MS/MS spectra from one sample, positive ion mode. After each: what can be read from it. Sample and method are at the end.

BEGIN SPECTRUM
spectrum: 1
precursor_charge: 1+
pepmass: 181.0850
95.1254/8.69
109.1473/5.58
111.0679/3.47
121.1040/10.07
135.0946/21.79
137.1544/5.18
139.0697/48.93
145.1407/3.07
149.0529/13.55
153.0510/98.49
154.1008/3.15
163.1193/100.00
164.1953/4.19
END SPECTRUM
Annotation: Best ion formula, uncertain: C10H13O3+. A better scan would help confirm this. Some main peaks are unassigned, so the spectrum may be mixed. Elutes at 11.3 min.

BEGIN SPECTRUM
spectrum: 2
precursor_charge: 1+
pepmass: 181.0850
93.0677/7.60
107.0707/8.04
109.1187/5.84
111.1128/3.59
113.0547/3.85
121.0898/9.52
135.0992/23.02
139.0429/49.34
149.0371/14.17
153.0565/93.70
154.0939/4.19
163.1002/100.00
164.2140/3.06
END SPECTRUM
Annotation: Best ion formula, uncertain: C10H13O3+. A better scan would help confirm this. Some main peaks are unassigned, so the spectrum may be mixed. Elutes at 11.3 min.

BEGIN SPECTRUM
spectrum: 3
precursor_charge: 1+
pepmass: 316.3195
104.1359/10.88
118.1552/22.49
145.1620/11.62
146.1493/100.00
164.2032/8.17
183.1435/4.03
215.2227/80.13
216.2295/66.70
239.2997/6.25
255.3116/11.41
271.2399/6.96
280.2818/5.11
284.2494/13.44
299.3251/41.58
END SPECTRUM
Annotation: Best ion formula, uncertain: C19H42NO2+. A better scan would help confirm this. Some main peaks are unassigned, so the spectrum may be mixed. Elutes at 11.3 min.

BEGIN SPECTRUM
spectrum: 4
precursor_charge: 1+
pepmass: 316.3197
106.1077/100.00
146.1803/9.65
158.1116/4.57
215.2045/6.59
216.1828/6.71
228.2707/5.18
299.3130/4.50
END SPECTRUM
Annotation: Best ion formula, uncertain: C19H42NO2+. A better scan would help confirm this. Some main peaks are unassigned, so the spectrum may be mixed. Elutes at 11.3 min.

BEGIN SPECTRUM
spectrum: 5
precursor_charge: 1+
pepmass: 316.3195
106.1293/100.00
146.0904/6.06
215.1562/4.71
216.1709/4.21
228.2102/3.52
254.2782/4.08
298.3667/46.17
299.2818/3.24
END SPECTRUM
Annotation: Best ion formula, uncertain: C19H42NO2+. A better scan would help confirm this. Some main peaks are unassigned, so the spectrum may be mixed. Elutes at 11.3 min.

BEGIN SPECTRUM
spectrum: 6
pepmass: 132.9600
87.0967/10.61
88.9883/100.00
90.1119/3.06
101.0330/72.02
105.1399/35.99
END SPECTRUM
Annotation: Reads as inorganic or metal-containing ion. A better scan would help confirm this. Elutes at 11.3 min.

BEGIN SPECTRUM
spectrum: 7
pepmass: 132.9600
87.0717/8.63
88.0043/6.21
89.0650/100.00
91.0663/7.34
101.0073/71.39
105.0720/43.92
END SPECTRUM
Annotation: Reads as inorganic or metal-containing ion. A better scan would help confirm this. Elutes at 11.3 min.

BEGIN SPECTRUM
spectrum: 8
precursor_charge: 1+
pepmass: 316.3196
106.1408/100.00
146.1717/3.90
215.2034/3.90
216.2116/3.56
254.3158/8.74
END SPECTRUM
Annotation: Best ion formula, uncertain: C19H42NO2+. A better scan would help confirm this. Some main peaks are unassigned, so the spectrum may be mixed. Elutes at 11.4 min.

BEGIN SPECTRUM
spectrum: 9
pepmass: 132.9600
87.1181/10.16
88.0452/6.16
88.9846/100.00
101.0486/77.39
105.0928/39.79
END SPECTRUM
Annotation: Reads as inorganic or metal-containing ion. A better scan would help confirm this. Elutes at 11.4 min.

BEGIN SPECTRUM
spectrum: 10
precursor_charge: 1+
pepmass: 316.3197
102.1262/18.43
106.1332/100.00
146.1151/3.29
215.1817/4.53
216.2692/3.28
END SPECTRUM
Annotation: Best ion formula, uncertain: C19H42NO2+. A better scan would help confirm this. Some main peaks are unassigned, so the spectrum may be mixed. Elutes at 11.4 min.

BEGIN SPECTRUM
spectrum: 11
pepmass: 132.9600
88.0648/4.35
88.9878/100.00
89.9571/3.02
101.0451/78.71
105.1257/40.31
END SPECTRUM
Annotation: Reads as inorganic or metal-containing ion. A better scan would help confirm this. Elutes at 11.4 min.

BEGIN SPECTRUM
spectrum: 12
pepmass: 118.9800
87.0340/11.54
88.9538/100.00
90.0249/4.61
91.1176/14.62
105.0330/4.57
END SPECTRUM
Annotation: Reads as inorganic or metal-containing ion. Elutes at 11.4 min.

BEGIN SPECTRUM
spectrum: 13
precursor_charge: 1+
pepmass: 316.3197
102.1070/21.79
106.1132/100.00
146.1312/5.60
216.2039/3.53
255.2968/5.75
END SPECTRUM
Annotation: Best ion formula, uncertain: C19H42NO2+. A better scan would help confirm this. Some main peaks are unassigned, so the spectrum may be mixed. Elutes at 11.4 min.

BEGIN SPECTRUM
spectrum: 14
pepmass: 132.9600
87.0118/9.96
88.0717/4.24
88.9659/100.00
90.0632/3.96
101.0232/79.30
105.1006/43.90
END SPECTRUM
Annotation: Reads as inorganic or metal-containing ion. A better scan would help confirm this. Elutes at 11.4 min.

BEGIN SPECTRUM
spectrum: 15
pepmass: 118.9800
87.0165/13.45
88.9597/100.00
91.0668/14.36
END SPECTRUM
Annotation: Reads as inorganic or metal-containing ion. A better scan would help confirm this. Elutes at 11.4 min.

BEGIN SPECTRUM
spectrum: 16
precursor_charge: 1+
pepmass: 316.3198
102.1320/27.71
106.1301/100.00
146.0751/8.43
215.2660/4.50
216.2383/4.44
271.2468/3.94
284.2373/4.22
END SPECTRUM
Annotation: Best ion formula, uncertain: C19H42NO2+. A better scan would help confirm this. Some main peaks are unassigned, so the spectrum may be mixed. Elutes at 11.4 min.

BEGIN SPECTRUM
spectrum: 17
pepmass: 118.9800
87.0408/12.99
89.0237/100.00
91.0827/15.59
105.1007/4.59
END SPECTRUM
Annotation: Reads as inorganic or metal-containing ion. A better scan would help confirm this. Elutes at 11.4 min.

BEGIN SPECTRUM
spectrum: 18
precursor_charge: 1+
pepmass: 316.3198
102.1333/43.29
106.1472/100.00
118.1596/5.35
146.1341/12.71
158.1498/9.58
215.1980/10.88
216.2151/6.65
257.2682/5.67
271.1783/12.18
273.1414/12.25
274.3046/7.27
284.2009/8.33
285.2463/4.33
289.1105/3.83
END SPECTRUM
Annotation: Best ion formula, uncertain: C19H42NO2+. A better scan would help confirm this. Some main peaks are unassigned, so the spectrum may be mixed. Elutes at 11.4 min.

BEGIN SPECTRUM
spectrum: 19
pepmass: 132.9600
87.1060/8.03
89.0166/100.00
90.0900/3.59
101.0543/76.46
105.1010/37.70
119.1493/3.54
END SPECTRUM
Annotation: Reads as inorganic or metal-containing ion. A better scan would help confirm this. Elutes at 11.4 min.

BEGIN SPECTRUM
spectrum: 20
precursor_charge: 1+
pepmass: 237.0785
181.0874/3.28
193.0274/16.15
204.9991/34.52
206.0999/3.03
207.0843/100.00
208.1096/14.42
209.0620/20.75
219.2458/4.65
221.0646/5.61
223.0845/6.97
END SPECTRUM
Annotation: Reads as siloxane background ion. A better scan would help confirm this. Elutes at 11.4 min.

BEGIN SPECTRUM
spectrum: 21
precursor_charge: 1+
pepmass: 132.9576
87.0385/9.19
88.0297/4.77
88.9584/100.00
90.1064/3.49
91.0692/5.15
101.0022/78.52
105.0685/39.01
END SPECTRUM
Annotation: Reads as inorganic or metal-containing ion. A better scan would help confirm this. Elutes at 11.4 min.

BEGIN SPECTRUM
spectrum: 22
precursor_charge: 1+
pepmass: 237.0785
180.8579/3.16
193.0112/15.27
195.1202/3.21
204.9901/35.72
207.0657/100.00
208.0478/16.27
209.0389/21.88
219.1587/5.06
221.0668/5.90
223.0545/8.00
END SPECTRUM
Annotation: Reads as siloxane background ion. A better scan would help confirm this. Elutes at 11.4 min.

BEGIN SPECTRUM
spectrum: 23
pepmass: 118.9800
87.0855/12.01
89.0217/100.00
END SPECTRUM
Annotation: Reads as inorganic or metal-containing ion. A better scan would help confirm this. Elutes at 11.4 min.

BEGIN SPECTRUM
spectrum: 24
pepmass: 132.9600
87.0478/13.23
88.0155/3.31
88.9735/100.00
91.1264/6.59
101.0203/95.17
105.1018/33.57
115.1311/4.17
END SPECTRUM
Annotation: Reads as inorganic or metal-containing ion. A better scan would help confirm this. Elutes at 11.4 min.

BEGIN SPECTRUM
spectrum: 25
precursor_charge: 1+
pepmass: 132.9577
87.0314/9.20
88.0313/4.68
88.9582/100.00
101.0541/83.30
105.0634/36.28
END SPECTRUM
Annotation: Reads as inorganic or metal-containing ion. A better scan would help confirm this. Elutes at 11.5 min.

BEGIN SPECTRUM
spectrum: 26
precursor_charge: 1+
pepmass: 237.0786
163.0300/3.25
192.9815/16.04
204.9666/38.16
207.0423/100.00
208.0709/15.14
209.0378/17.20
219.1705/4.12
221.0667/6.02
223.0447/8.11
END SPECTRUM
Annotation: Reads as siloxane background ion. A better scan would help confirm this. Elutes at 11.5 min.

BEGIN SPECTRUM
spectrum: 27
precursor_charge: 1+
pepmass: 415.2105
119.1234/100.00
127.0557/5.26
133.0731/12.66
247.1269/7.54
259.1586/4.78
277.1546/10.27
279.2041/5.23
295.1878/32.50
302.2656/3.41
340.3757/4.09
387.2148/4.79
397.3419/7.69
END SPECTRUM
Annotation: Best ion formula, uncertain: C24H31O6+. A better scan would help confirm this. Some main peaks are unassigned, so the spectrum may be mixed. Elutes at 11.5 min.

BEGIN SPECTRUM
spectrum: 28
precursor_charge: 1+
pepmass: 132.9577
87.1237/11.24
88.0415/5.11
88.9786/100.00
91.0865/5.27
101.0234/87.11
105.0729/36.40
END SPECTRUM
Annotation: Reads as inorganic or metal-containing ion. A better scan would help confirm this. Elutes at 11.5 min.

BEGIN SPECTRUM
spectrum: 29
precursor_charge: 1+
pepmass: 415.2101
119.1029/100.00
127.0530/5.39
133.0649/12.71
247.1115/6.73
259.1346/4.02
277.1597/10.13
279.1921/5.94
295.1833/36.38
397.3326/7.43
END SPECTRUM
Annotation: Best ion formula, uncertain: C24H31O6+. A better scan would help confirm this. Some main peaks are unassigned, so the spectrum may be mixed. Elutes at 11.5 min.

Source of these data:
Species: Homo sapiens
MS platform: LTQ Orbitrap Velos (Thermo Scientific)
Study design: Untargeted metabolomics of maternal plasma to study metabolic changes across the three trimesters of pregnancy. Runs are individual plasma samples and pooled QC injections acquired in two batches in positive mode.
This injection: material: maternal plasma
Title: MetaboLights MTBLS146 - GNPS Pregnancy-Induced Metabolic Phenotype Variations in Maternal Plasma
